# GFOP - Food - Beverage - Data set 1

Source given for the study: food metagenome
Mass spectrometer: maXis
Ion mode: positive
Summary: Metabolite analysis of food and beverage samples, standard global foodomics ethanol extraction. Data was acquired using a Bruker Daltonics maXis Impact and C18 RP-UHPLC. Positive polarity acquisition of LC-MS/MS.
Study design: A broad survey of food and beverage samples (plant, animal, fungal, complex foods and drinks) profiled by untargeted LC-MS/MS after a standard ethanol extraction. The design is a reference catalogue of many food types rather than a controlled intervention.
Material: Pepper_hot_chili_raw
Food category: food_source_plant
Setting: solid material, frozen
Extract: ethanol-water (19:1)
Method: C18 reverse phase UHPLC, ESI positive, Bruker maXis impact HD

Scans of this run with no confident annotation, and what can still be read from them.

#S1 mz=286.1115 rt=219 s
99.044 (73, C5H7O2+), 101.060 (105, C5H9O2+), 109.066 (44), 113.061 (52, C6H9O2+), 127.075 (87, C7H11O2+), 137.097 (156, C9H13O+), 165.091 (131, C10H13O2+), 201.054 (46), 227.128 (999, C12H19O4+ (CHNS lost)), 228.130 (100)
Annotation: Ion formula probably C13H20NO4S+.

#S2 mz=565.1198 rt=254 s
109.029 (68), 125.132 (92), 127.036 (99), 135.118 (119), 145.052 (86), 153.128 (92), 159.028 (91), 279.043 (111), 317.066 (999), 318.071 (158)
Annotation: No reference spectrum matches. No formula scored well. Small ions: 153.128 C10H17O+, 135.118 C10H15+, 125.132 C9H17+, 109.029 C6H5O2+.

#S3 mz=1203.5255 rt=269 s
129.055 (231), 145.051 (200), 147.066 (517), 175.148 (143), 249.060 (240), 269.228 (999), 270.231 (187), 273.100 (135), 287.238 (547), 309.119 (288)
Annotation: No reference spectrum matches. No formula scored well.

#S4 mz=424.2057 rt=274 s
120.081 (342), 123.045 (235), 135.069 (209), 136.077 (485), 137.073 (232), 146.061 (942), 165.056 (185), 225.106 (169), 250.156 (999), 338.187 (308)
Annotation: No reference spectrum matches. No formula scored well. Small ions: 123.045 C7H7O2+, 120.081 C8H10N+.

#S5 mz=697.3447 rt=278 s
145.102 (277, C11H13+), 147.116 (211, C11H15+), 159.118 (247, C12H15+), 161.133 (236, C12H17+), 175.148 (236, C13H19+), 199.148 (290, C15H19+), 201.165 (551, C15H21+), 213.164 (326, C16H21+), 269.227 (999, C20H29+), 270.228 (251)
Annotation: Ion formula probably C35H53O14+.

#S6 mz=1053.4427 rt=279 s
105.019 (355, C3H5O4+), 127.040 (528, C6H7O3+), 145.049 (596, C6H9O4+), 189.165 (467, C14H21+), 231.051 (350, C9H11O7+), 249.062 (798, C9H13O8+), 283.207 (754, C20H27O+), 301.217 (422, C20H29O2+), 445.260 (553, C26H37O6+), 463.270 (999, C26H39O7+)
Annotation: [M+H]+ of C47H72O26; a weak lead is C=C1CC23CCC4C(C)(C(=O)OC5OC(COC(=O)CC(=O)O)C(O)C(O)C5O)CCCC4(C)C2CCC1(OC1OC(CO)C(O)C(OC2OC(CO)C(O)C(O)C2O)C1OC1OC(CO)C(O)C(O)C1O)C3 or something close to it. Likely class: Prenol lipids.
Chance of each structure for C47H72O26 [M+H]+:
- C=C1CC23CCC4C(C)(C(=O)OC5OC(COC(=O)CC(=O)O)C(O)C(O)C5O)CCCC4(C)C2CCC1(OC1OC(CO)C(O)C(OC2OC(CO)C(O)C(O)C2O)C1OC1OC(CO)C(O)C(O)C1O)C3 0.06
- C=C1CC23CCC4C(C)(C(=O)OC5OC(CO)C(O)C(O)C5OC5OC(CO)C(O)C(O)C5O)CCCC4(C)C2CCC1(OC1OC(CO)C(O)C(O)C1OC1OC(COC(=O)CC(=O)O)C(O)C(O)C1O)C3 0.04
- none of these 0.90

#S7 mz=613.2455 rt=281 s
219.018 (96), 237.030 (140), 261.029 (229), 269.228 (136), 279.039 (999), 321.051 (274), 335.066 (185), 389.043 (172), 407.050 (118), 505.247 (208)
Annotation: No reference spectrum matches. No formula scored well.

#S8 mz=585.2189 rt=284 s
279.039 (126), 347.098 (55, C14H19O10+), 389.106 (66, C14H22NaO11+), 433.094 (63), 499.217 (185, C22H36NaO11+ (C3H2O3 lost)), 500.221 (58), 541.228 (999, C24H38NaO12+ (CO2 lost)), 542.228 (262), 543.125 (52), 585.217 (765, precursor)
Annotation: Likely formula C25H38O14 ([M+Na]+, ion C25H38NaO14+).

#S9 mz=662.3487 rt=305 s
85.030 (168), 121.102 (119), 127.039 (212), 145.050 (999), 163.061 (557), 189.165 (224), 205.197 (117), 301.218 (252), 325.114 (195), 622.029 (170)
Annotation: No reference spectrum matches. No formula scored well. Small ions: 127.039 C6H7O3+, 121.102 C9H13+.

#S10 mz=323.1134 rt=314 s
85.030 (84, C4H5O2+), 117.032 (119), 145.029 (544, C9H5O2+), 146.034 (44), 149.057 (69), 177.055 (999, C10H9O3+), 178.061 (103), 231.070 (32)
Annotation: [M+H-H2O]+ of C16H20O8; a weak lead is COc1cc(C=CC(=O)OC2C(C)OC(O)C(O)C2O)ccc1O or something close to it. Likely class: Cinnamic acids and derivatives.
Chance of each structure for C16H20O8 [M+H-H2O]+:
- COc1cc(C=CC(=O)OC2C(C)OC(O)C(O)C2O)ccc1O 0.23
- COc1cc(C=CC(=O)OC2C(O)C(C)OC(O)C2O)ccc1O 0.06
- COc1cc(C=CC(=O)OC2C(O)OC(C)C(O)C2O)ccc1O 0.06
- none of these 0.65

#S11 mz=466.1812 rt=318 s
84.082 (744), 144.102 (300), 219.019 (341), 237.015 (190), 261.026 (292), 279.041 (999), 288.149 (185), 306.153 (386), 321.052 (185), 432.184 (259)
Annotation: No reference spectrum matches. No formula scored well.

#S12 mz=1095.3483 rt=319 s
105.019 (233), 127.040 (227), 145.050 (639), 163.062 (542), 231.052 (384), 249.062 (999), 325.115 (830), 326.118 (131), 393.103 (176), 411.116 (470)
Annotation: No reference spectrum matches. No formula scored well. Small ions: 127.040 C6H7O3+, 105.019 C3H5O4+.

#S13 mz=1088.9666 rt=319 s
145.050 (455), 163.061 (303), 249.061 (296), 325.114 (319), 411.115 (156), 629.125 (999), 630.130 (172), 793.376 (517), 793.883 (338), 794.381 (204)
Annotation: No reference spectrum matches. No formula scored well.

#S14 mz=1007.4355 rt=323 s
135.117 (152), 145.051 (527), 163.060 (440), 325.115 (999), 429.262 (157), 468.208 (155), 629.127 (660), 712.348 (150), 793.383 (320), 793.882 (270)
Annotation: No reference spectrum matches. No formula scored well. Small ions: 135.117 C10H15+.

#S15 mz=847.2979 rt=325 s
85.030 (145, C4H5O2+), 97.031 (30), 127.039 (129, C6H7O3+), 145.050 (999, C6H9O4+), 146.054 (105), 163.060 (987, C6H11O5+), 164.064 (68), 289.093 (73, C12H17O8+), 325.114 (886, C12H21O10+), 326.117 (156)
Annotation: Ion formula probably C46H48NaO14+. Another ion of the same compound would help confirm this.

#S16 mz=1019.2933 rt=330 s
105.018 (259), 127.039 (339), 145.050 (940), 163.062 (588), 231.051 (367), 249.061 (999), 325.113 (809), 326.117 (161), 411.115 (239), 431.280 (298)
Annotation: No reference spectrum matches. No formula scored well. Small ions: 105.018 C3H5O4+.

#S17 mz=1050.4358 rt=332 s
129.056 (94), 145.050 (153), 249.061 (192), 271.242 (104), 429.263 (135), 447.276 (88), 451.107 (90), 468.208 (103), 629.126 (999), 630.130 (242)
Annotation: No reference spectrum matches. No formula scored well. Small ions: 129.056 C6H9O3+.

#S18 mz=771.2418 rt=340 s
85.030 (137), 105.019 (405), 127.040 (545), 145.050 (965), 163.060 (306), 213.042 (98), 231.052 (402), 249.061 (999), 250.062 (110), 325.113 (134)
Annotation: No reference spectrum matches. No formula scored well. Small ions: 127.040 C6H7O3+, 105.019 C3H5O4+.

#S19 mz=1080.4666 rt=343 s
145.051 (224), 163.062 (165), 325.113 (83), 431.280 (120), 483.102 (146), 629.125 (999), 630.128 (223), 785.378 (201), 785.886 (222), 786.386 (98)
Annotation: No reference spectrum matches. No formula scored well.

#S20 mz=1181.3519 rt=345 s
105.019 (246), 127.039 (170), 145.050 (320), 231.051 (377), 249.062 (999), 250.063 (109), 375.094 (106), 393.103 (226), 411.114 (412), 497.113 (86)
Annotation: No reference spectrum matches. No formula scored well. Small ions: 105.019 C3H5O4+.

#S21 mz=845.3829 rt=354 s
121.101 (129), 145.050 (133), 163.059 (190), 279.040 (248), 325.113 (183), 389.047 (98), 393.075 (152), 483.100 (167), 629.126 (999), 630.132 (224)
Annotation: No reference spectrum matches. No formula scored well. Small ions: 121.101 C9H13+.

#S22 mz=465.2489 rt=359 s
121.103 (202), 133.102 (108, C10H13+), 135.116 (112), 137.093 (170), 163.040 (949, C9H7O3+), 164.045 (104), 181.049 (247, C9H9O4+), 231.175 (128, C16H23O+), 249.186 (999, C16H25O2+), 250.188 (151)
Annotation: Ion formula probably C25H37O8+.

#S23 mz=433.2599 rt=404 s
95.087 (81, C7H11+), 109.102 (95, C8H13+), 119.051 (65), 121.103 (55), 123.116 (58), 135.117 (45, C10H15+), 147.044 (999, C9H7O2+), 148.048 (131), 165.055 (320, C9H9O3+), 251.202 (111, C16H27O2+)
Annotation: Likely formula C25H36O6 ([M+H]+, ion C25H37O6+).

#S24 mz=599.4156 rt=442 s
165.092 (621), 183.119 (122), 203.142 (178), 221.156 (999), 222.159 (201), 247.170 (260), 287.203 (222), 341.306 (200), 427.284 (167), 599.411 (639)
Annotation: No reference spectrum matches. No formula scored well.

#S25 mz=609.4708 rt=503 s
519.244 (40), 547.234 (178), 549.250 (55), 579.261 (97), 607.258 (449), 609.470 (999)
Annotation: Ion formula probably C34H66NaO7+. Another ion of the same compound would help confirm this.

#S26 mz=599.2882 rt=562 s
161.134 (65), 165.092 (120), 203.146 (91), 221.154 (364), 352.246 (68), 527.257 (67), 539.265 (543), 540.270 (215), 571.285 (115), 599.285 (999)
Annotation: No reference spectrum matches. No formula scored well. Mass differences fit C2H4O2 to 539.265. Small ions: 165.092 C10H13O2+.

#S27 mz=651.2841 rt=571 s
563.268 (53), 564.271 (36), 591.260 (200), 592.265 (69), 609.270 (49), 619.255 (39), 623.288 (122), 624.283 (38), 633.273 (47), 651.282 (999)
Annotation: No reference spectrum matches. No formula scored well. Mass differences fit H2O to 633.273, CO to 623.288.
